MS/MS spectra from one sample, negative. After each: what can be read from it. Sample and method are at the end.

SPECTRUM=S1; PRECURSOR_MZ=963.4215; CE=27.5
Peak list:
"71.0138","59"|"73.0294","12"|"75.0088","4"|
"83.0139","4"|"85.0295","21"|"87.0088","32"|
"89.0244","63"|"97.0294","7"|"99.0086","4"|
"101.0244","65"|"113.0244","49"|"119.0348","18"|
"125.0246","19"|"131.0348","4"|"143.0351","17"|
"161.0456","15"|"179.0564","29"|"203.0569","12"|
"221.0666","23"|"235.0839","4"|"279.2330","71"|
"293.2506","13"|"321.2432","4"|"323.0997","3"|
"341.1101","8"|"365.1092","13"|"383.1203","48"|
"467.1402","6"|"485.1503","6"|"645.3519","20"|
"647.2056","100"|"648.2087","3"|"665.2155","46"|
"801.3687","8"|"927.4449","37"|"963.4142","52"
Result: Mass differences fit HCl to 927.4449. Small ions: 161.0456 C6H9O5-, 143.0351 C6H7O4-, 125.0246 C6H5O3-, 113.0244 C5H5O3-, 101.0244 C4H5O3-, 97.0294 C5H5O2-, 89.0244 C3H5O3-, 87.0088 C3H3O3-, 85.0295 C4H5O2-, 73.0294 C3H5O2-, 71.0138 C3H3O2-. Formula: undetermined. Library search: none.

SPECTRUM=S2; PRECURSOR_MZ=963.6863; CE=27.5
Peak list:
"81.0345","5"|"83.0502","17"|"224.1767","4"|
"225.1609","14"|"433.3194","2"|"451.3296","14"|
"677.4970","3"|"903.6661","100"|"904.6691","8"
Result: Tentatively O=C1CCCCC(=O)NCCCCCCNC(=O)CCCCC(=O)NCCCCCCNC(=O)CCCCC(=O)NCCCCCCNC(=O)CCCCC(=O)NCCCCCCN1 (C48H88N8O8, [M+CH3COO]-).
Candidates for C48H88N8O8 [M+CH3COO]-, with the chance of each: O=C1CCCCC(=O)NCCCCCCNC(=O)CCCCC(=O)NCCCCCCNC(=O)CCCCC(=O)NCCCCCCNC(=O)CCCCC(=O)NCCCCCCN1: 0.67; none of these: 0.33
Peak formulas, by exact mass: 903.6661 C48H87N8O8- loss of C2H4O2; 225.1609 C12H21N2O2-; 83.0502 C5H7O-; 81.0345 C5H5O-

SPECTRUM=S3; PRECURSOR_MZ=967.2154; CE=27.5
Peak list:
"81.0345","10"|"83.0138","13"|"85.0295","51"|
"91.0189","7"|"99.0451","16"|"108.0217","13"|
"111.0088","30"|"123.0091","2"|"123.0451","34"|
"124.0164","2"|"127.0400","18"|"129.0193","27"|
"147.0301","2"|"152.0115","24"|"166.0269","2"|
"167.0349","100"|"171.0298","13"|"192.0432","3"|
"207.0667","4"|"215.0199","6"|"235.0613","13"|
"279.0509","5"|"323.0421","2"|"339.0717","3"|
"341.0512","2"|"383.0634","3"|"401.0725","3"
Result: Tentative composition C45H43O24-.
Peak formulas, by exact mass: 279.0509 C13H11O7-; 235.0613 C12H11O5-; 215.0199 C8H7O7-; 207.0667 C11H11O4-; 171.0298 C7H7O5-; 167.0349 C8H7O4-; 152.0115 C7H4O4-•; 129.0193 C5H5O4-; 127.0400 C6H7O3-; 123.0451 C7H7O2-; 111.0088 C5H3O3-; 108.0217 C6H4O2-•; 99.0451 C5H7O2-; 85.0295 C4H5O2-; 83.0138 C4H3O2-; 81.0345 C5H5O-

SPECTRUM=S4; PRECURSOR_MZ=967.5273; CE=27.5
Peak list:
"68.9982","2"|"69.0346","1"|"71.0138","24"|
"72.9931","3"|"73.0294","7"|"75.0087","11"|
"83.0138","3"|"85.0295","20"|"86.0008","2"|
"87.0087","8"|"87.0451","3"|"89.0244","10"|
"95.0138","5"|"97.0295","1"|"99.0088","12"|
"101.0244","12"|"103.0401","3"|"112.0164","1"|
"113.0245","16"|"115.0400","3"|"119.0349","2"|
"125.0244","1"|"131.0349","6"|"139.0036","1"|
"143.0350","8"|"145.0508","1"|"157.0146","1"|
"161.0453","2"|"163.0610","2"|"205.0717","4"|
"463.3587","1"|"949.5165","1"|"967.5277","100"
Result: [M-H]- of C50H80O18; a weak lead is CC(=O)OC1CC(C)(C)CC2C3=CCC4C5(C)CCC(OC6OC(C(=O)O)C(O)C(O)C6OC6OC(CO)C(O)C(O)C6OC6OC(C)C(O)C(O)C6O)C(C)(C)C5CCC4(C)C3(C)CCC12C or something close to it. Likely class: Prenol lipids.
Peak formulas, by exact mass: 967.5277 C50H79O18- (precursor); 949.5165 C50H77O17- loss of H2O; 205.0717 C8H13O6-; 163.0610 C6H11O5-; 161.0453 C6H9O5-; 157.0146 C6H5O5-; 145.0508 C6H9O4-; 143.0350 C6H7O4-; 131.0349 C5H7O4-; 119.0349 C4H7O4-; 115.0400 C5H7O3-; 113.0245 C5H5O3-; 103.0401 C4H7O3-; 101.0244 C4H5O3-; 99.0088 C4H3O3-; 95.0138 C5H3O2-; 89.0244 C3H5O3-; 87.0451 C4H7O2-; 87.0087 C3H3O3-; 85.0295 C4H5O2-; 83.0138 C4H3O2-; 75.0087 C2H3O3-; 73.0294 C3H5O2-; 72.9931 C2HO3-; 71.0138 C3H3O2-; 68.9982 C3HO2-

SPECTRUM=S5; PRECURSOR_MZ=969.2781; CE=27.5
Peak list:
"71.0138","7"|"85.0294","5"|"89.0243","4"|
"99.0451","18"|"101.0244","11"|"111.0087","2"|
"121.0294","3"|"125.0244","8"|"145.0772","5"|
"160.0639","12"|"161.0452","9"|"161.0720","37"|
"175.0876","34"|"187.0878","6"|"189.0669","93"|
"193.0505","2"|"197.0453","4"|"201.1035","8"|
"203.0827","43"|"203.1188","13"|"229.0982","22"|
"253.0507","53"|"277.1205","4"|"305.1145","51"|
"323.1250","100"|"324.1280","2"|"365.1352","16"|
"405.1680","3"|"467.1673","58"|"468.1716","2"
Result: Small ions: 125.0244 C6H5O3-, 101.0244 C4H5O3-, 99.0451 C5H7O2-, 71.0138 C3H3O2-. Formula: undetermined. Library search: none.

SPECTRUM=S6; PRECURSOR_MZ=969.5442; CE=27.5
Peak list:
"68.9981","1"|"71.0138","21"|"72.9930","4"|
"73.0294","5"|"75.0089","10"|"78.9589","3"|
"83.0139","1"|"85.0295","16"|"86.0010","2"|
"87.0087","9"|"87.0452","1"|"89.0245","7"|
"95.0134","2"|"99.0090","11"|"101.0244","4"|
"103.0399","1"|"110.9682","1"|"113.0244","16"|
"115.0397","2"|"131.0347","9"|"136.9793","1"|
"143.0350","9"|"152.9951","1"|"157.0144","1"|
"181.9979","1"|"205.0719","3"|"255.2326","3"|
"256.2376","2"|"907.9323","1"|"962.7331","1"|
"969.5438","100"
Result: Small ions: 157.0144 C6H5O5-, 143.0350 C6H7O4-, 115.0397 C5H7O3-, 113.0244 C5H5O3-, 103.0399 C4H7O3-, 101.0244 C4H5O3-, 99.0090 C4H3O3-, 95.0134 C5H3O2-, 89.0245 C3H5O3-, 87.0452 C4H7O2-, 87.0087 C3H3O3-, 85.0295 C4H5O2-, 83.0139 C4H3O2-, 75.0089 C2H3O3-, 73.0294 C3H5O2-, 72.9930 C2HO3-, 71.0138 C3H3O2-. Formula: undetermined. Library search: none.

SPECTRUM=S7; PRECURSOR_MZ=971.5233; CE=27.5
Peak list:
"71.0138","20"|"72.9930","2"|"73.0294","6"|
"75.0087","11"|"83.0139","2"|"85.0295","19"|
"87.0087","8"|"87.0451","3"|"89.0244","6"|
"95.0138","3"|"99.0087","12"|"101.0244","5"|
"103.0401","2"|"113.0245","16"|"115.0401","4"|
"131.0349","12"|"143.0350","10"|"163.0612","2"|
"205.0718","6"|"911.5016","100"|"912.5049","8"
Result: Tentative composition C55H75N2O13-.
Peak formulas, by exact mass: 911.5016 C53H71N2O11- loss of C2H4O2; 205.0718 C8H13O6-; 143.0350 C6H7O4-; 131.0349 C5H7O4-; 113.0245 C5H5O3-; 101.0244 C4H5O3-; 99.0087 C4H3O3-; 89.0244 C3H5O3-; 87.0087 C3H3O3-; 85.0295 C4H5O2-; 75.0087 C2H3O3-; 73.0294 C3H5O2-; 71.0138 C3H3O2-

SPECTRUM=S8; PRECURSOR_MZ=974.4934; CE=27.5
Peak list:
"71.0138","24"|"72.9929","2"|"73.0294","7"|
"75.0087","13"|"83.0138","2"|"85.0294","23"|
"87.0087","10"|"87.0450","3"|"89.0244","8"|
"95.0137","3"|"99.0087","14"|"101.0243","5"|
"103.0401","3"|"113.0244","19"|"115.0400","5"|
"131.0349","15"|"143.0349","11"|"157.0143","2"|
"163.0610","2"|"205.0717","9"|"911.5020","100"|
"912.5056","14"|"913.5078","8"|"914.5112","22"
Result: Tentative composition C47H76NO20-.
Peak formulas, by exact mass: 205.0717 C8H13O6-; 143.0349 C6H7O4-; 131.0349 C5H7O4-; 115.0400 C5H7O3-; 113.0244 C5H5O3-; 101.0243 C4H5O3-; 99.0087 C4H3O3-; 89.0244 C3H5O3-; 87.0087 C3H3O3-; 85.0294 C4H5O2-; 75.0087 C2H3O3-; 73.0294 C3H5O2-; 71.0138 C3H3O2-

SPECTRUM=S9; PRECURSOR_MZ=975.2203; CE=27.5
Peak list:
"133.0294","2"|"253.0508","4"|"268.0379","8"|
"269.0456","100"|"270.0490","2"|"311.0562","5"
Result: Tentative composition C47H43O23-.
Peak formulas, by exact mass: 311.0562 C17H11O6-; 269.0456 C15H9O5-

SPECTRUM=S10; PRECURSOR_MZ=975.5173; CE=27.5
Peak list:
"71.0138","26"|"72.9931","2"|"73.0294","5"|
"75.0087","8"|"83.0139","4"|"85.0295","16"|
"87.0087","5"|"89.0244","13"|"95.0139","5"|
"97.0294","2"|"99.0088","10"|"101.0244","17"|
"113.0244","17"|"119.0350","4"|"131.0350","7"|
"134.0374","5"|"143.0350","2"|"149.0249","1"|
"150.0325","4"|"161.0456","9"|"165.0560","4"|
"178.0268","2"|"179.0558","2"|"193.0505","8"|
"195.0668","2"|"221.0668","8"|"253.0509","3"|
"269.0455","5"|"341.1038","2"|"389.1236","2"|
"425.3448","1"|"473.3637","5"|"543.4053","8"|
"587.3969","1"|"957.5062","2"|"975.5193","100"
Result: Tentative composition C48H79O20-.
Peak formulas, by exact mass: 975.5193 C48H79O20- (precursor); 957.5062 C48H77O19- loss of H2O; 587.3969 C35H55O7-; 543.4053 C34H55O5-; 473.3637 C30H49O4-; 389.1236 C20H21O8-; 341.1038 C19H17O6-; 269.0455 C15H9O5-; 253.0509 C15H9O4-; 221.0668 C8H13O7-; 195.0668 C10H11O4-; 193.0505 C10H9O4-; 179.0558 C6H11O6-; 165.0560 C9H9O3-; 161.0456 C6H9O5-; 150.0325 C8H6O3-•; 149.0249 C8H5O3-; 143.0350 C6H7O4-; 134.0374 C8H6O2-•; 131.0350 C5H7O4-; 119.0350 C4H7O4-; 113.0244 C5H5O3-; 101.0244 C4H5O3-; 99.0088 C4H3O3-; 97.0294 C5H5O2-; 95.0139 C5H3O2-; 89.0244 C3H5O3-; 87.0087 C3H3O3-; 85.0295 C4H5O2-; 83.0139 C4H3O2-; 75.0087 C2H3O3-; 73.0294 C3H5O2-; 72.9931 C2HO3-; 71.0138 C3H3O2-

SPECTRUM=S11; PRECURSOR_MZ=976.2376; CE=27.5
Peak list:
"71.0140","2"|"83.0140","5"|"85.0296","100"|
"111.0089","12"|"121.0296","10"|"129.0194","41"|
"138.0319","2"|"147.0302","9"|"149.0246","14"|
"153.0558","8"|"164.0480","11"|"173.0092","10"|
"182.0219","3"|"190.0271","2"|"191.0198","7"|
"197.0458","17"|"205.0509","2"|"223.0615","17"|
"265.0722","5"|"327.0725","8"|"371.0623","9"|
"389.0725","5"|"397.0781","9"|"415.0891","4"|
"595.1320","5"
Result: Small ions: 173.0092 C6H5O6-, 153.0558 C8H9O3-, 129.0194 C5H5O4-, 111.0089 C5H3O3-, 85.0296 C4H5O2-. Formula: undetermined. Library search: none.

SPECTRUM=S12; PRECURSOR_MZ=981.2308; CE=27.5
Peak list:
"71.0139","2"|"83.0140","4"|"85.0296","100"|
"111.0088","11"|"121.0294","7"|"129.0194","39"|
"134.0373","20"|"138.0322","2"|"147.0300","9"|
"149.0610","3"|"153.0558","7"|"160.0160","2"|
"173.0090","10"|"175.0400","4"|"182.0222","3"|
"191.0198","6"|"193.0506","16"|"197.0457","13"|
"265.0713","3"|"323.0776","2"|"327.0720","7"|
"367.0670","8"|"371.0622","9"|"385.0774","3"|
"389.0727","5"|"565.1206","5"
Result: Small ions: 173.0090 C6H5O6-, 153.0558 C8H9O3-, 147.0300 C5H7O5-, 129.0194 C5H5O4-, 111.0088 C5H3O3-, 85.0296 C4H5O2-. Formula: undetermined. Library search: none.

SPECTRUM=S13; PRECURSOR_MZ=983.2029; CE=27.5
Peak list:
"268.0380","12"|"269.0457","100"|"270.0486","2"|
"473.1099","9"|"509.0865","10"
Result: Tentative composition C52H39O20-.
Peak formulas, by exact mass: 509.0865 C29H17O9-; 473.1099 C23H21O11-; 269.0457 C15H9O5-; 268.0380 C15H8O5-•

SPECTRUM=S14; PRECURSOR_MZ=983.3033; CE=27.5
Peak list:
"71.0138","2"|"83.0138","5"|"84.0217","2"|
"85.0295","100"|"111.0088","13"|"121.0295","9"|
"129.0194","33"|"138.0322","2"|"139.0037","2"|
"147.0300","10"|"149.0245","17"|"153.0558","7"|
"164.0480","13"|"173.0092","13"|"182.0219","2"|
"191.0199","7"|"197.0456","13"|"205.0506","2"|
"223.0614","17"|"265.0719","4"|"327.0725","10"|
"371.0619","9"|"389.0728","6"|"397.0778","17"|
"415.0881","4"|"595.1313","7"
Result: Tentative composition C44H55O25-.
Peak formulas, by exact mass: 595.1313 C26H27O16-; 397.0778 C17H17O11-; 389.0728 C15H17O12-; 371.0619 C15H15O11-; 327.0725 C14H15O9-; 265.0719 C13H13O6-; 223.0614 C11H11O5-; 197.0456 C9H9O5-; 191.0199 C6H7O7-; 173.0092 C6H5O6-; 164.0480 C9H8O3-•; 153.0558 C8H9O3-; 149.0245 C8H5O3-; 147.0300 C5H7O5-; 129.0194 C5H5O4-; 121.0295 C7H5O2-; 111.0088 C5H3O3-; 85.0295 C4H5O2-; 83.0138 C4H3O2-

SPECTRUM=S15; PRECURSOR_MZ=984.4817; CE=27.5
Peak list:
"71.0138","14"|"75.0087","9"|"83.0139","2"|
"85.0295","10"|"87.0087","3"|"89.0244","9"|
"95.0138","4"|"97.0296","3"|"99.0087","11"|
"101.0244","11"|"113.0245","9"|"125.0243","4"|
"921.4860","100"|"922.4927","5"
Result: Tentative composition C48H74NO20-.

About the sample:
Source given for the study: Glycine max
Mass spectrometer: Q Exactive
Data set: Reference metabolome of Glycine max, several tissues, redundant spectra removed
